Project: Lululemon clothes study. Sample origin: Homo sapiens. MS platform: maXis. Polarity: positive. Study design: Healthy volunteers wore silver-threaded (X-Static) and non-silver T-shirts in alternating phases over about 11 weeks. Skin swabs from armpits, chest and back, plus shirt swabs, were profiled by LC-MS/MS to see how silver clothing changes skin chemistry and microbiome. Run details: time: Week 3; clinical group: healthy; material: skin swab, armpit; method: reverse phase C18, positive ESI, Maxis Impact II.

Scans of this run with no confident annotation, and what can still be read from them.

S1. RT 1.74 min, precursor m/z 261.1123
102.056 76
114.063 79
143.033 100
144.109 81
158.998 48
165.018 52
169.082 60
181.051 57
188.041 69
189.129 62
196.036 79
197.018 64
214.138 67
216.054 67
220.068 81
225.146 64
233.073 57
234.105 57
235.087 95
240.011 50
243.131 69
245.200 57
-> Precursor loses C2H7N to 216.054. Small ions: 102.056 C4H8NO2+.

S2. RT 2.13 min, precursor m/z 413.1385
116.069 12
136.059 17
152.072 9 C8H10NO2+
158.120 13
162.040 41
163.035 15
165.097 12 C4H13N4O3+
166.058 9
223.089 11
224.075 10 C7H14NO7+
225.062 11
241.107 14
251.085 19 C8H15N2O7+
268.105 10
278.116 10 C13H16N3O4+
281.100 100 C10H13N6O4+
282.105 31
283.117 12
307.177 16
327.182 12
327.214 14
370.098 10 C13H16N5O8+ (C2H5N lost)
-> [M+H]+ of C15H20N6O8; best candidate, uncertain: N6-Threonylcarbamoyladenosine, CC(O)C(NC(=O)Nc1ncnc2c1ncn2C1OC(CO)C(O)C1O)C(=O)O. Estimated probability 0.60.
Chance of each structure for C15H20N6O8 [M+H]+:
- N6-Threonylcarbamoyladenosine, CC(O)C(NC(=O)Nc1ncnc2c1ncn2C1OC(CO)C(O)C1O)C(=O)O 0.60
- CC(O)C(NC(=O)Nc1ncnc2c1ncn2C1(O)COC(CO)C1O)C(=O)O 0.07
- CC(O)C(NC(=O)Nc1ncnc2c1ncn2C1(CO)OCC(O)C1O)C(=O)O 0.04
- something else 0.29

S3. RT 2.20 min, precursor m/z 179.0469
76.022 38 C2H6NS+
99.041 11
109.101 16
116.016 32 C4H6NOS+ (CH5NO2 lost)
117.015 9
118.014 11
143.990 9
144.013 16 C5H6NO2S+ (H2O + NH3 lost)
144.052 13
146.004 10
161.084 5
161.996 16
162.023 41 C5H8NO3S+ (NH3 lost)
179.049 100 precursor
-> [M+H]+ of C5H10N2O3S; probably Cys-gly, NC(CS)C(=O)NCC(=O)O or a near isomer. Class: Carboxylic acids and derivatives. Estimated probability 0.79.
Chance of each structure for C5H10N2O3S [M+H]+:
- Cys-gly, NC(CS)C(=O)NCC(=O)O 0.79
- something else 0.21

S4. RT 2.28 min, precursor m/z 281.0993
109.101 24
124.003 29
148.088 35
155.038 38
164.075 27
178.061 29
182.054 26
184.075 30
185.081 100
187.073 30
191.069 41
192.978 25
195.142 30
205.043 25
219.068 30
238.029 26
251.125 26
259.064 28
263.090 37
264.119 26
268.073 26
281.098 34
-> Precursor loses H2O to 263.090.

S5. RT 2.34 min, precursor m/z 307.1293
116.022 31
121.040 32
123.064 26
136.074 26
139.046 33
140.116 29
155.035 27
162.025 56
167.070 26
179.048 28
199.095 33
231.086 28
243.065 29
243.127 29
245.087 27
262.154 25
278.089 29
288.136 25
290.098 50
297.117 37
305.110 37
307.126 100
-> No annotation.

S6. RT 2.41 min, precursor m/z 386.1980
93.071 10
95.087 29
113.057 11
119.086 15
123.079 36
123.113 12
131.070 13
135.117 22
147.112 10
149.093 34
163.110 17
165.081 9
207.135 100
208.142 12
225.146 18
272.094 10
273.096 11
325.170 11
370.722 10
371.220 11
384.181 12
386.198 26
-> Small ions: 95.087 C7H11+, 93.071 C7H9+.

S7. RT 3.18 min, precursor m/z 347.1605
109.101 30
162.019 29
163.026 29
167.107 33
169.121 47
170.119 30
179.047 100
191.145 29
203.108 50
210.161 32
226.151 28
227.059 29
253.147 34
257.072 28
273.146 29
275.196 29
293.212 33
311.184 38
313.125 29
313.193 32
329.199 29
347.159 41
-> Precursor loses HCl to 311.184. Candidate ion formulas, none certain: C18H23N2O5+ 0.21.

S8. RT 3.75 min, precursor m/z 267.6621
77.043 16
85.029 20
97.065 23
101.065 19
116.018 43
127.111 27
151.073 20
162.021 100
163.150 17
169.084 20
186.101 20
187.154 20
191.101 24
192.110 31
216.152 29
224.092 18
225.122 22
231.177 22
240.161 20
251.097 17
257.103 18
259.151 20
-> Unassigned.

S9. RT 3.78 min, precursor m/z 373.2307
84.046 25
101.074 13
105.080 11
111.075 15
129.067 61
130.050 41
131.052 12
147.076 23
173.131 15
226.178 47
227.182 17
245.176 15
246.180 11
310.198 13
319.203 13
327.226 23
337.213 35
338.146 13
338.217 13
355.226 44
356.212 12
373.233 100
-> Precursor loses 2 H2O to 337.213, CH2O2 to 327.226. Small ions: 84.046 C4H6NO+. Possible markers: 84.046 (glutamate or glutamine fragment). Candidate ion formulas, none certain: C18H33N2O6+ 0.40.

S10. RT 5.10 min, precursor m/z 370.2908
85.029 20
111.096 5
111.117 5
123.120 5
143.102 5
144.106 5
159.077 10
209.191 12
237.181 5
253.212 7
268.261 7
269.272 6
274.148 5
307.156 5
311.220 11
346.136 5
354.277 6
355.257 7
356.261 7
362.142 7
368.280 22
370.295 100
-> Ion formula probably C21H40NO4+. A better scan would help confirm this.

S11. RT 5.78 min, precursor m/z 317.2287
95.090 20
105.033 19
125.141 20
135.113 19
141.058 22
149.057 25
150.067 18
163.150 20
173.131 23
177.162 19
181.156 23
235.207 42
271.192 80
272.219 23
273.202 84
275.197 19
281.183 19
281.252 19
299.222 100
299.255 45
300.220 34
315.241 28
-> The ion is C17H33O5+. A better scan would help confirm this. Much of the strong signal is not assigned to this ion.

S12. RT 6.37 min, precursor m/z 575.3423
89.061 10 C4H9O2+
107.086 10 C8H11+
109.063 10 C7H9O+
133.084 21
135.102 9 C6H15O3+
159.116 10 C12H15+
164.115 10
177.110 16 C8H17O4+
213.223 12 C14H29O+
221.147 9
257.248 14 C16H33O2+
265.106 11
293.182 9
301.266 14
312.670 11
455.334 24
495.390 100 C26H55O8+ (SO3 lost)
496.329 11
496.389 25
513.406 11
573.378 10
573.413 14
-> Ion formula probably C26H55O11S+. Another ion of the same compound would help confirm this. Estimated probability 0.71.

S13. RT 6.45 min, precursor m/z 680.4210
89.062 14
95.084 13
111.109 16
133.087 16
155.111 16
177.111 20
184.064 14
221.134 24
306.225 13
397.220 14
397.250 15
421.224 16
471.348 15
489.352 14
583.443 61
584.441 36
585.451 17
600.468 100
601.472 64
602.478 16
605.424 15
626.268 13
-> Precursor loses SO3 to 600.468.

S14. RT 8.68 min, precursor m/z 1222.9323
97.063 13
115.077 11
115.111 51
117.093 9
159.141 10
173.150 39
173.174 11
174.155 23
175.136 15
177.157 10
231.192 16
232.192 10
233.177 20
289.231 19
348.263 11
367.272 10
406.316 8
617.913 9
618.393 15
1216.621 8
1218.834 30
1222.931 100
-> Small ions: 173.174 C8H21N4+.

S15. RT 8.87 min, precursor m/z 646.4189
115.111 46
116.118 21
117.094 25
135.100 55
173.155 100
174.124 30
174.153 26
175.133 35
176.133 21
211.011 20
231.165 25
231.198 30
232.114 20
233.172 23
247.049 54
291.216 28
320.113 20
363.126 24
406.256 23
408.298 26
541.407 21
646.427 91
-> Small ions: 135.100 C6H15O3+, 116.118 C5H14N3+.

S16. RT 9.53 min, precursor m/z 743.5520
101.096 9 C6H13O+
115.078 20
115.111 86 C7H15O+
117.091 61 C6H13O2+
173.153 100 C10H21O2+
174.155 13
175.133 55 C9H19O3+
214.153 10
231.156 7
231.193 32 C13H27O3+
233.175 51 C12H25O4+
234.179 9
289.233 9
291.218 23 C15H31O5+
292.215 9
309.224 11
349.258 24 C18H37O6+
350.267 11
407.297 12
465.344 9 C24H49O8+
487.325 9
659.461 8 C32H67O13+ (C6H12 lost)
-> Ion formula probably C38H79O13+. Estimated probability 0.51.
